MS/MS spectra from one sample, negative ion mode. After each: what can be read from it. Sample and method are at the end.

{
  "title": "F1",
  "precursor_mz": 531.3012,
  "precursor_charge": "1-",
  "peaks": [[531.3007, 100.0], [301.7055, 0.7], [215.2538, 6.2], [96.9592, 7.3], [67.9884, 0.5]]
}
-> Tentative composition C27H47O8S-. RT = 2.1 min

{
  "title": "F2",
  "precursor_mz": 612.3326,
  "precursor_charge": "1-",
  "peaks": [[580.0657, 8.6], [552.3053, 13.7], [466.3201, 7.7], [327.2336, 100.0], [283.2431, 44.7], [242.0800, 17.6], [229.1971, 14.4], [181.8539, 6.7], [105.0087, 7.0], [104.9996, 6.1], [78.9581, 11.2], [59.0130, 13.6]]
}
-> A weak lead: LPC 22:6, C30H50NO7P, [M+HCOO]-. (p = 0.64). RT = 2.0 min.
Annotated peaks: 229.1971 = C17H25-; 242.0800 = C7H17NO6P-; 327.2336 = C22H31O2-; 466.3201 = C26H44NO6-

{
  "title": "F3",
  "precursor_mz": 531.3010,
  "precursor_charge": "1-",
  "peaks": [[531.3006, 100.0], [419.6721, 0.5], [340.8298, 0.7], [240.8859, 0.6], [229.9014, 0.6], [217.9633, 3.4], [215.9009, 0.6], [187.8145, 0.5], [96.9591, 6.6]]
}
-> Tentative composition C27H47O8S-. A better scan would help confirm this. RT = 1.7 min

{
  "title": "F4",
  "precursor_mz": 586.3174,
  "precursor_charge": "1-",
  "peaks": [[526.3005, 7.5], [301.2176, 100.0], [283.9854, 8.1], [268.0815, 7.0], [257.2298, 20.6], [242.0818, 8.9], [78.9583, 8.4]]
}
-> Probably LPC 20:5, C28H48NO7P, as [M+HCOO]-. (p = 0.87). RT = 1.8 min.
Annotated peaks: 242.0818 = C7H17NO6P-; 301.2176 = C20H29O2-

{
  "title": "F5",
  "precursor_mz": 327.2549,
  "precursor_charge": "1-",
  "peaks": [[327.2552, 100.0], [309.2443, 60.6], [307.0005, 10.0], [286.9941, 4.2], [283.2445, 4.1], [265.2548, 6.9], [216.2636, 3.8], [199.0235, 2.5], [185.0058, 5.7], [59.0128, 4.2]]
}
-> Mass differences fit H2O to 309.2443. Ranked ion formulas (unconfirmed): C19H35O4-, score 0.97. If C19H35O4-: peaks explained: 309.2443 C19H33O3-, 265.2548 C18H33O-. The spectrum may be mixed. RT = 2.1 min

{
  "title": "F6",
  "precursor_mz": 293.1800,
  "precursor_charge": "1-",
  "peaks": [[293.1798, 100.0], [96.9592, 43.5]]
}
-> Likely formula C14H30O4S ([M-H]-, ion C14H29O4S-). RT = 2.2 min

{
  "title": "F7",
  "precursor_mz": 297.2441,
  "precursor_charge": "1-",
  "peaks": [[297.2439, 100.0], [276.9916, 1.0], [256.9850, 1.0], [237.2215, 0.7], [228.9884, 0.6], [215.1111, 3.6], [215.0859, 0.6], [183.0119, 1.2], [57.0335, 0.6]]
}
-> Tentative composition C18H33O3-. RT = 2.0 min

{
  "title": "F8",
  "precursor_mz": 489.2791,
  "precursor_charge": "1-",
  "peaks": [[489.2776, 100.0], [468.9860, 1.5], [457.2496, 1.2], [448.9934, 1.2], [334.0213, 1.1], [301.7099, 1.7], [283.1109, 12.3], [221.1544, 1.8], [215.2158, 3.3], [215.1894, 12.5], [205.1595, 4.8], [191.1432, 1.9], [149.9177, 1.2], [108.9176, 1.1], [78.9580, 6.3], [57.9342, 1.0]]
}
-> Ion formula C28H42O5P-; adduct and structure open. A better scan would help confirm this. RT = 2.2 min

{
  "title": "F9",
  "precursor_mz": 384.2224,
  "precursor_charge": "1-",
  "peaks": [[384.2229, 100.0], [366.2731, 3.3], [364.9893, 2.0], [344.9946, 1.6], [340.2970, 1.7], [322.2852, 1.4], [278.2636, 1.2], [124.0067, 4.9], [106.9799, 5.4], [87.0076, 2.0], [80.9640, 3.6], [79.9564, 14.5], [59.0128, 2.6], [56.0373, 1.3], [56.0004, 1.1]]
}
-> Tentative composition C20H34NO4S-. RT = 1.7 min

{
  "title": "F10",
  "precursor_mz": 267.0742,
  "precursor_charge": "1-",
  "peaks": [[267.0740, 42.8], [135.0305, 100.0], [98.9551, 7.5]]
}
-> [M-H]- of C10H12N4O5, probably Inosine, O=c1nc[nH]c2c1ncn2C1OC(CO)C(O)C1O. Class: Purine nucleosides. (p = 0.78). RT = 1.7 min.
Annotated peaks: 135.0305 = C4H7O5-; 267.0740 = C10H11N4O5- (precursor)
Chance of each structure for C10H12N4O5 [M-H]-: Inosine, O=c1nc[nH]c2c1ncn2C1OC(CO)C(O)C1O, p=0.78; Allopurinol riboside, OCC1OC(n2ncc3c(O)ncnc32)C(O)C1O, p=0.07; 2-(hydroxymethyl)-5-(7H-purin-6-yloxy)oxolane-3,4-diol, OCC1OC(Oc2ncnc3nc[nH]c23)C(O)C1O, p=0.03; not listed, p=0.12

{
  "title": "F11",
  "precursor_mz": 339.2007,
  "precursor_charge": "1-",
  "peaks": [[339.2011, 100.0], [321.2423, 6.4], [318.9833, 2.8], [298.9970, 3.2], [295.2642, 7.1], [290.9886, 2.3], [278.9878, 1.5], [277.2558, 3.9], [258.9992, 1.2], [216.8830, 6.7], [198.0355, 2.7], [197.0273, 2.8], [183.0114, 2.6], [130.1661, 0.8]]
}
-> Tentative composition C19H31O3S-. The call may need more than this one scan. RT = 2.0 min

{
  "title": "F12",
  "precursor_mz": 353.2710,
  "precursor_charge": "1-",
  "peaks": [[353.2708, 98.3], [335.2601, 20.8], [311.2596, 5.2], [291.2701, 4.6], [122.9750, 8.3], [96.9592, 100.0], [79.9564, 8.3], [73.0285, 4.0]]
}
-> Tentative composition C21H37O4-. A better scan would help confirm this. The spectrum may be mixed. RT = 1.9 min

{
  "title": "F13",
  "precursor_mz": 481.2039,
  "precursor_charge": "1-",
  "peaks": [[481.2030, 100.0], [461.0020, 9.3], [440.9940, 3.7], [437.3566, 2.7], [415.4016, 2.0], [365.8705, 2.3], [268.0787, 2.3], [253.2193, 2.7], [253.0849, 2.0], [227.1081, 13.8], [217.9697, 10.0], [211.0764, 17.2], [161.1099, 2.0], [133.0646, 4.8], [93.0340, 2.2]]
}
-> [M-H]- of C31H30O5; best candidate, uncertain: bis[4-[2-(4-hydroxyphenyl)propan-2-yl]phenyl] carbonate, CC(C)(c1ccc(O)cc1)c1ccc(OC(=O)Oc2ccc(C(C)(C)c3ccc(O)cc3)cc2)cc1. RT = 1.9 min

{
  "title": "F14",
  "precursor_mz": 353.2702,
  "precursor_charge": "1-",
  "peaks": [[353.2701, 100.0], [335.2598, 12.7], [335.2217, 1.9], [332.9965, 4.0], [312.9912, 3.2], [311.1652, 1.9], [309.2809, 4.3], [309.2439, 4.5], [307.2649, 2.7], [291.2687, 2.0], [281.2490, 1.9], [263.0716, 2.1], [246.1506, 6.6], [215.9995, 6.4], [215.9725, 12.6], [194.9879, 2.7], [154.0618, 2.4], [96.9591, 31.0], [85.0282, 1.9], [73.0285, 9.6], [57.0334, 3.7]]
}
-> Tentative composition C21H37O4-. RT = 1.7 min

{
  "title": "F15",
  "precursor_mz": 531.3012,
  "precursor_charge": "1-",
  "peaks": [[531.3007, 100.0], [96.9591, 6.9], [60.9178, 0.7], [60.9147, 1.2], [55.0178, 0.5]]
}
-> Tentative composition C27H47O8S-. RT = 1.9 min

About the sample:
Organism or sample type: Danio rerio
MS platform: Thermo Q Exactive HF-X Orbitrap
Study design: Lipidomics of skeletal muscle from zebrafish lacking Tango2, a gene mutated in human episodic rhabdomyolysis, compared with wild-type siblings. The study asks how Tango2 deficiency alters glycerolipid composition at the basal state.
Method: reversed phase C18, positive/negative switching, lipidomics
Genotype: wild type
Material: muscle
Time: 4 weeks
Sample: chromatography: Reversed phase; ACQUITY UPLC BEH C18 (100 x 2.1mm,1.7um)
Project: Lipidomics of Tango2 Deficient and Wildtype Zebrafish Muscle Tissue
